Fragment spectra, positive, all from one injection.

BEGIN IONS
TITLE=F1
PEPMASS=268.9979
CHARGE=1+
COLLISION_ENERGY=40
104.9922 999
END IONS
Likely salt cluster ion: C6H9O6Na4+. This scan alone may not settle the call. (p = 0.95). Retention time: 12.5 min.

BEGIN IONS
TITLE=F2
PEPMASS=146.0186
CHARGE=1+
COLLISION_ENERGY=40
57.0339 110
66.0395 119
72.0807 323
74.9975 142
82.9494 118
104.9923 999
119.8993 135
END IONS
No confident formula. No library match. Retention time: 12.3 min.

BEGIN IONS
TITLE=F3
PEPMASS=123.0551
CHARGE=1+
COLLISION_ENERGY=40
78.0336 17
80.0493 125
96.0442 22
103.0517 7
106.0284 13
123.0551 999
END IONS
Mass differences fit NH3 to 106.0284, HCN to 96.0442, HNCO to 80.0493, CH3NO to 78.0336. Fragment formulas: 96.0442 C5H6NO+, 80.0493 C5H6N+, 78.0336 C5H4N+. Tentatively Nicotinamide, NC(=O)c1cccnc1 (C6H6N2O, [M+H]+). Class: Pyridines and derivatives. (p = 0.61). Retention time: 11.5 min.
Ranked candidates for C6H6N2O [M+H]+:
61% Nicotinamide, NC(=O)c1cccnc1
39% none of these

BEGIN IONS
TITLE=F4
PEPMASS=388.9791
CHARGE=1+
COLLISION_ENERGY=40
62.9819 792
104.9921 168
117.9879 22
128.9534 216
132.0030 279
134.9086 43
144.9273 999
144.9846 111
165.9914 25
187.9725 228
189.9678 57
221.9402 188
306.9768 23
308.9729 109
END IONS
Reads as inorganic or metal-containing ion. (p = 0.65). Retention time: 11.6 min.

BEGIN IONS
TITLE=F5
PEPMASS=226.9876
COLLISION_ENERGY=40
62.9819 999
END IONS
Likely salt cluster ion: C4H7O5Na4+. (p = 0.97). Retention time: 13.2 min.

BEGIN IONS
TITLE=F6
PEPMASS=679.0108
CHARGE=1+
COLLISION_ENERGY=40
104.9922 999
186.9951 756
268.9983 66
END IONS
Likely salt cluster ion: C16H24O16Na9+. (p = 0.62). Retention time: 13.2 min.

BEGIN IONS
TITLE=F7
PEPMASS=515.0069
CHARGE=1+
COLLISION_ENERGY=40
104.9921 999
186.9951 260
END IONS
Likely salt cluster ion: C12H18O12Na7+. (p = 0.88). Retention time: 12.9 min.

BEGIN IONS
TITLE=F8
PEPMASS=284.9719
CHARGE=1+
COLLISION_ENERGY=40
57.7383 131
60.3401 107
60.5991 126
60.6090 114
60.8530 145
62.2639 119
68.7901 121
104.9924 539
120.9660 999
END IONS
Likely salt cluster ion: C4H9O8PNa3+. (p = 0.96). Retention time: 12.4 min.

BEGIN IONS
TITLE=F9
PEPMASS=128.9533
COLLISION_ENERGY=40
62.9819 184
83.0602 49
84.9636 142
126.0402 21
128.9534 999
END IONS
Reads as inorganic or metal-containing ion. (p = 0.80). Retention time: 11.7 min.

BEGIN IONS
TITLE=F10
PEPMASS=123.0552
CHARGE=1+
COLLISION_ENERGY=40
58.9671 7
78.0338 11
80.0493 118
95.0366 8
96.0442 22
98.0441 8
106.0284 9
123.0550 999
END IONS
Mass differences fit HCN to 96.0442, HNCO to 80.0493. Main product ions: 96.0442 C5H6NO+, 80.0493 C5H6N+. Tentatively Nicotinamide, NC(=O)c1cccnc1 (C6H6N2O, [M+H]+). (p = 0.60). Retention time: 12.6 min.
Ranked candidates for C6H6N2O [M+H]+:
60% Nicotinamide, NC(=O)c1cccnc1
40% none of these

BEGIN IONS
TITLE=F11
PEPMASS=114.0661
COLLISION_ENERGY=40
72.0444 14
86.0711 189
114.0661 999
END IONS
Mass differences fit CO to 86.0711. Main product ions: 86.0711 C3H8N3+, 72.0444 C3H6NO+. [M+H]+ of C4H7N3O; probably Creatinine, CN1CC(=O)NC1=N or a near isomer. (p = 0.71). Retention time: 12.0 min.
Ranked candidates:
36% Creatinine, CN1CC(=O)NC1=N as [M+H]+
5% Creatine, CN(CC(=O)O)C(=N)N as [M+H-H2O]+
59% none of these

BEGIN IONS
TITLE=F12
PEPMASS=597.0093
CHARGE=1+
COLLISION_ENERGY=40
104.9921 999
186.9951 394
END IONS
Likely salt cluster ion: C14H21O14Na8+. (p = 0.92). Retention time: 11.4 min.

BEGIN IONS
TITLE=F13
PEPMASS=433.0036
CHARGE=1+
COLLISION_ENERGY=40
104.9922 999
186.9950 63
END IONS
Likely salt cluster ion: C10H15O10Na6+. (p = 0.87). Retention time: 12.0 min.

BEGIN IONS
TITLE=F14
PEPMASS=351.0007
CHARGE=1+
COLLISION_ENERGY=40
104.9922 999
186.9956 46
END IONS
Likely salt cluster ion: C8H12O8Na5+. (p = 0.93). Retention time: 12.8 min.

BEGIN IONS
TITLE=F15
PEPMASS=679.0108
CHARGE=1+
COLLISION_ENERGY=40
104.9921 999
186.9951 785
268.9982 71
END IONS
Likely salt cluster ion: C16H24O16Na9+. (p = 0.62). Retention time: 11.5 min.

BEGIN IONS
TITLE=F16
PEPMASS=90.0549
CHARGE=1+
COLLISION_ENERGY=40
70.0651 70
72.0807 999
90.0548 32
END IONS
Best ion formula, uncertain: C3H8NO2+. Some main peaks are unassigned, so the spectrum may be mixed. Retention time: 12.5 min.

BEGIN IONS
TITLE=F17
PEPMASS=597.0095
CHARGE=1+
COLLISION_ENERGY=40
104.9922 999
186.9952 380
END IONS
Likely salt cluster ion: C14H21O14Na8+. (p = 0.92). Retention time: 13.0 min.

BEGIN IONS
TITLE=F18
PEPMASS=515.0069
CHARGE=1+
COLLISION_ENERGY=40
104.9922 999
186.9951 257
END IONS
Likely salt cluster ion: C12H18O12Na7+. (p = 0.88). Retention time: 12.2 min.

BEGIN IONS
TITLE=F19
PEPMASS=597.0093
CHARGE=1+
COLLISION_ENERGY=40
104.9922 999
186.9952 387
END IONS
Likely salt cluster ion: C14H21O14Na8+. (p = 0.92). Retention time: 12.1 min.

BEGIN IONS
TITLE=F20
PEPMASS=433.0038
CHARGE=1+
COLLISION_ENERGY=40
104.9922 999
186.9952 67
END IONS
Likely salt cluster ion: C10H15O10Na6+. (p = 0.87). Retention time: 12.8 min.

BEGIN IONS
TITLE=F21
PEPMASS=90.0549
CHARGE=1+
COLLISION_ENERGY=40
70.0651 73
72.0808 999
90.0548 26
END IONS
Best ion formula, uncertain: C3H8NO2+. Some main peaks are unassigned, so the spectrum may be mixed. Retention time: 11.7 min.

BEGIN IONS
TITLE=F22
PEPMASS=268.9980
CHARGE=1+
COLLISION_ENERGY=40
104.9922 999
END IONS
Likely salt cluster ion: C6H9O6Na4+. This scan alone may not settle the call. (p = 0.95). Retention time: 12.9 min.

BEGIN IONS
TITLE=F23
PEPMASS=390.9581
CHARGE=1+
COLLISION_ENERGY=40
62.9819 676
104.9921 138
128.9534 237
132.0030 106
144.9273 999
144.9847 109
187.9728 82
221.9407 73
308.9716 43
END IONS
Reads as inorganic or metal-containing ion. (p = 0.65) The spectrum may be mixed. Retention time: 11.9 min.

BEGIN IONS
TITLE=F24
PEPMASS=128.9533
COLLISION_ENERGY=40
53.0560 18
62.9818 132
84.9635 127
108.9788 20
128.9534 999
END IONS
Reads as inorganic or metal-containing ion. (p = 0.65). Retention time: 13.2 min.

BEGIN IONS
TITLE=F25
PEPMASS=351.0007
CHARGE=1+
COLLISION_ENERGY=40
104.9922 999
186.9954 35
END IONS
Likely salt cluster ion: C8H12O8Na5+. (p = 0.93). Retention time: 12.0 min.

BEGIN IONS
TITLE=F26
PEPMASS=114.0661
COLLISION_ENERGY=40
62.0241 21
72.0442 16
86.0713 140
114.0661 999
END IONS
Mass differences fit CO to 86.0713. Assigned ions: 86.0713 C3H8N3+, 72.0442 C3H6NO+. Ion C4H8N3O+, likely [M+H]+ of C4H7N3O; structure open. (p = 0.86). Retention time: 12.8 min.
Ranked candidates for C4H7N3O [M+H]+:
27% Creatinine, CN1CC(=O)NC1=N
73% none of these

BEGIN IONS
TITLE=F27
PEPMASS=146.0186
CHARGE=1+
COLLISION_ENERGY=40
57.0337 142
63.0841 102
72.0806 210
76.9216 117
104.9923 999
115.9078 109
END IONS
No confident formula. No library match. Retention time: 12.9 min.

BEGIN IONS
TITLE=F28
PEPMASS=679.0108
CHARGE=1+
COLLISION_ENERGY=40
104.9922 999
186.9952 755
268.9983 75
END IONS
Likely salt cluster ion: C16H24O16Na9+. (p = 0.62). Retention time: 12.1 min.

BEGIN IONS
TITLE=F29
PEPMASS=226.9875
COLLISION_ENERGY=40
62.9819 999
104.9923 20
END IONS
Likely salt cluster ion: C4H7O5Na4+. (p = 0.97). Retention time: 12.0 min.

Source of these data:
Organism: Mus musculus
Mass spectrometer: Thermo Q Exactive Orbitrap
Preparation in this study: Organoids washed in PBS, flash-frozen; extracted with 80% methanol and freeze-thaw, speedvac dried, resuspended in 80% acetonitrile; HILIC (XBridge BEH Amide) Q Exactive Orbitrap, polarity switching, m/z 60-900, data-dependent MS2.
This injection: treatment: none (no isotopic labeling); extract: 80% methanol; genotype: wild type; strain: Rx-GFP knock-in EB5 embryonic stem cell line; material: embryonic stem cell derived eye organoids
Dataset: Natural abundance of isotopic metabolite detection in mouse eye orgnaoids.
